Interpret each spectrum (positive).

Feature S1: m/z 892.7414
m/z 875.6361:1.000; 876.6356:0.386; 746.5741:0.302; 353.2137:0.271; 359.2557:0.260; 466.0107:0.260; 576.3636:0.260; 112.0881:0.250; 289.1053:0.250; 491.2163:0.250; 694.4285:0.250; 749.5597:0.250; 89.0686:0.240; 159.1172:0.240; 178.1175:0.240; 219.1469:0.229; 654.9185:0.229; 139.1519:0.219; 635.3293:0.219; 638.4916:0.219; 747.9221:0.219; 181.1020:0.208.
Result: Ion formula probably C57H98NO6+. Retention 7.2 min.

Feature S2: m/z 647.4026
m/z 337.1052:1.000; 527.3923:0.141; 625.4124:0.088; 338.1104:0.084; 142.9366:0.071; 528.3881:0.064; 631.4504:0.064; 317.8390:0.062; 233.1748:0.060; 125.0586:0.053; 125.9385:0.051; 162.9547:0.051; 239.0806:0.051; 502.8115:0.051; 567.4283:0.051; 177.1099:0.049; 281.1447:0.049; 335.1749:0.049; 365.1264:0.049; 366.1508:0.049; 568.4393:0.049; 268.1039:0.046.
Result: Ion formula probably C30H63O12S+. This ion alone may not settle the call. Retention 7.6 min.

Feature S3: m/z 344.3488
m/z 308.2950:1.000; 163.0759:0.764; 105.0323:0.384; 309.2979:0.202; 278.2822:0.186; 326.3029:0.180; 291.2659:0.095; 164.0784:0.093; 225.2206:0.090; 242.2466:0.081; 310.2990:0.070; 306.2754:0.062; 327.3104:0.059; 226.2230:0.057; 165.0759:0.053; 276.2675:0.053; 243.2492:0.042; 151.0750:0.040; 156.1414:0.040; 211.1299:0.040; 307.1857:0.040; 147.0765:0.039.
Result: Ion formula probably C21H46NO2+. This scan alone may not settle the call. Some main peaks are unassigned, so the spectrum may be mixed. Retention 5.2 min.

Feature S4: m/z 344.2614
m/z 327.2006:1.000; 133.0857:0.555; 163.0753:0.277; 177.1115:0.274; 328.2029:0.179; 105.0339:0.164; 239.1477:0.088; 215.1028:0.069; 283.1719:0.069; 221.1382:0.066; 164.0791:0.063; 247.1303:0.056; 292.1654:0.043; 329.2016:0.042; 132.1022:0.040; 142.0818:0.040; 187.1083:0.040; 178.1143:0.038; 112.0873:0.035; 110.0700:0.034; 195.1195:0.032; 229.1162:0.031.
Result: Ion formula probably C22H34NO2+. This scan alone may not settle the call. Some main peaks are unassigned, so the spectrum may be mixed. Retention 2.3 min.

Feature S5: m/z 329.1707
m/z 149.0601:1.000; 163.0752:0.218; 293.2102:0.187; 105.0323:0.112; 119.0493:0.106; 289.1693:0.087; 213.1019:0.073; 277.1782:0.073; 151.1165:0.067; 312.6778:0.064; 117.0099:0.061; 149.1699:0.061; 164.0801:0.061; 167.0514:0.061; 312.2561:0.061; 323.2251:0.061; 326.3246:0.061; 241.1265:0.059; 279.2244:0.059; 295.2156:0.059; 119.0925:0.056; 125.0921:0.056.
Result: Ion formula probably C20H25O4+. This scan alone may not settle the call. Retention 5.7 min.
Fragment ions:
163.0752 = C10H11O2+
149.0601 = C9H9O2+
119.0493 = C8H7O+
105.0323 = C7H5O+

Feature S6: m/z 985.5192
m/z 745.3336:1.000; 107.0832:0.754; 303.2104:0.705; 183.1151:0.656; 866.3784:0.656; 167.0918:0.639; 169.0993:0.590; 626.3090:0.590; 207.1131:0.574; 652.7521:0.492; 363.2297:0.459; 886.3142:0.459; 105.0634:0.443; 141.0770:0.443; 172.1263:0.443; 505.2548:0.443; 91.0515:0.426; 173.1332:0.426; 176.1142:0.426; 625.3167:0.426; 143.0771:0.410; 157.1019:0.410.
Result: Ion formula probably C51H78NaO17+. This ion alone may not settle the call. Retention 5.9 min.
Fragment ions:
303.2104 = C23H27+
173.1332 = C13H17+
167.0918 = C6H15O5+
157.1019 = C12H13+

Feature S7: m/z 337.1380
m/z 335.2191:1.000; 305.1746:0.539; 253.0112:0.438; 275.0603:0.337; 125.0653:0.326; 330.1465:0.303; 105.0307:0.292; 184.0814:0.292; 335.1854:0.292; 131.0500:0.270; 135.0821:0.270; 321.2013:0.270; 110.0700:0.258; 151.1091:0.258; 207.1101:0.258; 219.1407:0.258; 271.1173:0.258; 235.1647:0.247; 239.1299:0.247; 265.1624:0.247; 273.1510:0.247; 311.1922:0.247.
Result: Ion formula probably C19H22NaO4+. This ion alone may not settle the call. Retention 4.3 min.

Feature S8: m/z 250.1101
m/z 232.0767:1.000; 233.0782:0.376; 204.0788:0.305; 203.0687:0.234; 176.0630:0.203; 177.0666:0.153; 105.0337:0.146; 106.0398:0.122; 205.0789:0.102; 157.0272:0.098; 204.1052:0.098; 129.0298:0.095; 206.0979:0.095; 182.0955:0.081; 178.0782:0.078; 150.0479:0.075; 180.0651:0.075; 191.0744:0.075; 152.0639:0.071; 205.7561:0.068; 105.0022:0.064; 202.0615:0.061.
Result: Reads as metal adduct ion. Retention 7.3 min.

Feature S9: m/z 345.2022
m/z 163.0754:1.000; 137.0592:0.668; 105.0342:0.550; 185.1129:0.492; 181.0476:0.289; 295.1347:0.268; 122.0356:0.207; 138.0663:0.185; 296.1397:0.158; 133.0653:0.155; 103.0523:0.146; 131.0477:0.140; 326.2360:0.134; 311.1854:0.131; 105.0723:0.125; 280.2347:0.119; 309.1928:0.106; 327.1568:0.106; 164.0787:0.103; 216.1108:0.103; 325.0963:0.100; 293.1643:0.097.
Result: Ion formula probably C21H29O4+. This scan alone may not settle the call. Retention 3.2 min.
Fragment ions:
181.0476 = C9H9O4+
163.0754 = C10H11O2+
137.0592 = C8H9O2+
133.0653 = C9H9O+
131.0477 = C9H7O+
105.0342 = C7H5O+
103.0523 = C8H7+

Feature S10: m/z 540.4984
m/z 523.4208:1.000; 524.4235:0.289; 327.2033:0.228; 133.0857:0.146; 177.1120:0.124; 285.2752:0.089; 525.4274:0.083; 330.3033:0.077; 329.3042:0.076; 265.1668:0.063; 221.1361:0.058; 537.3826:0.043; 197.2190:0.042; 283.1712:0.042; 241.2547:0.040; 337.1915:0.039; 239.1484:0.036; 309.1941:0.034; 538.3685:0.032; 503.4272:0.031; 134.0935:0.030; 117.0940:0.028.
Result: Ion formula probably C33H66NO4+. Some main peaks are unassigned, so the spectrum may be mixed. Retention 7.3 min.

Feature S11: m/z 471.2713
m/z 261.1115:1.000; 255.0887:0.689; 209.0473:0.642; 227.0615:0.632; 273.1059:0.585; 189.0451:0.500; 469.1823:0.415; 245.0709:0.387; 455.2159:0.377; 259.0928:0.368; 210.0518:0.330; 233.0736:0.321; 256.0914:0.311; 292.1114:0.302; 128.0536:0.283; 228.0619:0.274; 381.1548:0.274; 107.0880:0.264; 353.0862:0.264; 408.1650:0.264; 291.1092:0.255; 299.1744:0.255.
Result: Ion formula probably C26H40NaO6+. This ion alone may not settle the call. Retention 4.2 min.

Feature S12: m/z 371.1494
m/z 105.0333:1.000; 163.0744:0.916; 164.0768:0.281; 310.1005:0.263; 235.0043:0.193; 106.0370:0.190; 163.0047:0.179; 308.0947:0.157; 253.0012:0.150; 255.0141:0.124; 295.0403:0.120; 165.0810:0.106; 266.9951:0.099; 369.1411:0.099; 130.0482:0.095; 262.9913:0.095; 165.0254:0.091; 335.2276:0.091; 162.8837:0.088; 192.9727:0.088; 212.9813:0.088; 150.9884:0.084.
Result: Ion formula probably C21H23O6+. Retention 6.1 min.
Fragment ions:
163.0744 = C10H11O2+
105.0333 = C7H5O+

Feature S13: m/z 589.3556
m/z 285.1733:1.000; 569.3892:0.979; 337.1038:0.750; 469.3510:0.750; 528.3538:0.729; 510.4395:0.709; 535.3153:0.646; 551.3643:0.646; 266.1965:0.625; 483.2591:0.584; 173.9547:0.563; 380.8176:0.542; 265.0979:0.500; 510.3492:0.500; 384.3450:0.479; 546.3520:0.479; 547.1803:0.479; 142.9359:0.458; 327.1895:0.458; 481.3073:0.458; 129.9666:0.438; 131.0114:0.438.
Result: Ion formula probably C27H57O11S+. This ion alone may not settle the call. Retention 7.0 min.

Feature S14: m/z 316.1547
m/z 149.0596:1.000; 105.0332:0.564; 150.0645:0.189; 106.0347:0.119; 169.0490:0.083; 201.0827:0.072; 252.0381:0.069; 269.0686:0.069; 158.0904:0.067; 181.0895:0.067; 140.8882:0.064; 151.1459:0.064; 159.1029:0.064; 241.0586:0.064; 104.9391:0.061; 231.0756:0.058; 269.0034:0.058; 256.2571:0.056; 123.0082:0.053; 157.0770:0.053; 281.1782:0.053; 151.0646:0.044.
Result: Ion formula probably C18H22NO4+. Retention 1.0 min.
Fragment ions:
169.0490 = C8H9O4+
149.0596 = C9H9O2+
105.0332 = C7H5O+

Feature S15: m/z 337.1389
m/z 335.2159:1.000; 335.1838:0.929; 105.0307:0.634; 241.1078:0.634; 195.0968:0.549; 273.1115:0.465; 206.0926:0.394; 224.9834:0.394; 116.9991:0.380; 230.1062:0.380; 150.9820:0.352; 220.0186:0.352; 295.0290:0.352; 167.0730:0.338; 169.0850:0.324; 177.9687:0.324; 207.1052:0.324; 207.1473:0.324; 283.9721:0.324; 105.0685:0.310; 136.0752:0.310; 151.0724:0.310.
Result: Ion formula probably C19H22NaO4+. This ion alone may not settle the call. Retention 3.8 min.

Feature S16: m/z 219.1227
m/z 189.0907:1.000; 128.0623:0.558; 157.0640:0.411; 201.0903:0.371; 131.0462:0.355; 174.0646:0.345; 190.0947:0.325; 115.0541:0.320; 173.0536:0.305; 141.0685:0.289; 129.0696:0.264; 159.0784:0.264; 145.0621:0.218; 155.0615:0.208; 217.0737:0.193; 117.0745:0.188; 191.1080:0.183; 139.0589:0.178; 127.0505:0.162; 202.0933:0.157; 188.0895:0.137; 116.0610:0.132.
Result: Ion formula probably C10H19O5+. This scan alone may not settle the call. Some main peaks are unassigned, so the spectrum may be mixed. Retention 2.7 min.

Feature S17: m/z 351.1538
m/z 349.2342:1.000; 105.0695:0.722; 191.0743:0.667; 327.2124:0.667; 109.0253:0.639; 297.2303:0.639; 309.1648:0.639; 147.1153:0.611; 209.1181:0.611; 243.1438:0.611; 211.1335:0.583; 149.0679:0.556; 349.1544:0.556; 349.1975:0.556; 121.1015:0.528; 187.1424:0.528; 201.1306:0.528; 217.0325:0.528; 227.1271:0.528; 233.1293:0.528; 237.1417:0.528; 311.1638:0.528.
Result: Ion formula probably C20H24NaO4+. This ion alone may not settle the call. Retention 5.7 min.

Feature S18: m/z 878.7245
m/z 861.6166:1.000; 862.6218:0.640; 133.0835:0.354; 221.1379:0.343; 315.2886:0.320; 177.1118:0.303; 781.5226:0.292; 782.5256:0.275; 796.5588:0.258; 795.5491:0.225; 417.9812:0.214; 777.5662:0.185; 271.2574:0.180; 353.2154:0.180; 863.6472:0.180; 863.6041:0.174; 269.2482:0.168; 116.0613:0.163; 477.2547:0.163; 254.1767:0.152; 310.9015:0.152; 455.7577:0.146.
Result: Ion formula probably C56H96NO6+. Retention 6.7 min.

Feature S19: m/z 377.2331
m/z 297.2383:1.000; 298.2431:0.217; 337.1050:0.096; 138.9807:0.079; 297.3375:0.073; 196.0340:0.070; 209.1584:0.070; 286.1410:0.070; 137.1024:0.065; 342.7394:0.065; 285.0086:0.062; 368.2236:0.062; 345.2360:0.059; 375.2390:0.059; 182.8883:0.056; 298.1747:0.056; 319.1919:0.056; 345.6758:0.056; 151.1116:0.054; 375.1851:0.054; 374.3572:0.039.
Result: Ion formula probably C20H34NaO5+. This ion alone may not settle the call. Retention 6.2 min.

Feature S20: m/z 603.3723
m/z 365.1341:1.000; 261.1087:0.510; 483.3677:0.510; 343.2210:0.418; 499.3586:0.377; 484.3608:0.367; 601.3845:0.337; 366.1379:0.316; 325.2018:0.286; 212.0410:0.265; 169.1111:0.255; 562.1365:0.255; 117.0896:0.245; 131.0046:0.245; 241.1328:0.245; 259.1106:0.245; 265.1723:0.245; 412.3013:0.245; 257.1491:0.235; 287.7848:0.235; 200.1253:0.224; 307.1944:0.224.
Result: Ion formula probably C28H59O11S+. This ion alone may not settle the call. Retention 7.5 min.

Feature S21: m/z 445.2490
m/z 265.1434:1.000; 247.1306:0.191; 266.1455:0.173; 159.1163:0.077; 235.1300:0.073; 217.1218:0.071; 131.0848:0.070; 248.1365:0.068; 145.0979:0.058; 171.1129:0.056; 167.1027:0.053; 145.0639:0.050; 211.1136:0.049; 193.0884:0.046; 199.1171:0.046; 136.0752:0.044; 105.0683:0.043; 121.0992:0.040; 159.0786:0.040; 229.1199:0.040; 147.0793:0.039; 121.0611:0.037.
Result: Ion formula probably C22H37O9+. Retention 2.5 min.
Fragment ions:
265.1434 = C15H21O4+
235.1300 = C14H19O3+
229.1199 = C15H17O2+
217.1218 = C14H17O2+
159.1163 = C12H15+
159.0786 = C11H11O+
145.0639 = C10H9O+
131.0848 = C10H11+
121.0992 = C9H13+
105.0683 = C8H9+

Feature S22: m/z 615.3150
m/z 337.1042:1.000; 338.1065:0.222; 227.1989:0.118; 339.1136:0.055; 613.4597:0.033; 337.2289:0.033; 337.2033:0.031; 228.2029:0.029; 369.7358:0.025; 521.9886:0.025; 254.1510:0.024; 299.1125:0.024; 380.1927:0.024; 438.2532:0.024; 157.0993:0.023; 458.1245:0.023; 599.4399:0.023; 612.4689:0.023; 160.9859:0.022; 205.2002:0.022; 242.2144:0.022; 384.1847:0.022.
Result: Ion formula probably C32H48NaO10+. Retention 6.3 min.
Fragment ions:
227.1989 = C14H27O2+

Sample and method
Sample origin: Homo sapiens
Mass spectrometer: maXis
Material: skin swab
Study: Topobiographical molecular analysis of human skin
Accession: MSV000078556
